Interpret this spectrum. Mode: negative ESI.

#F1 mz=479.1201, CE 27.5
58.0060 / 380; 59.0139 / 550 (C2H3O2-); 72.9931 / 3391 (C2HO3-); 91.0553 / 2090 (C7H7-); 115.0554 / 340; 117.0350 / 810 (C8H5O-); 131.0504 / 770 (C9H7O-); 133.0658 / 830 (C9H9O-); 149.0610 / 7158 (C9H9O2-); 163.0403 / 1750 (C9H7O3-)
177.0560 / 1810 (C10H9O3-); 239.0565 / 10000 (C11H11O6-)
Interpretation: Best ion formula, uncertain: C22H23O12-.

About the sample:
Source given for the study: Illicium henryi
Acquired on: Q Exactive
Dataset: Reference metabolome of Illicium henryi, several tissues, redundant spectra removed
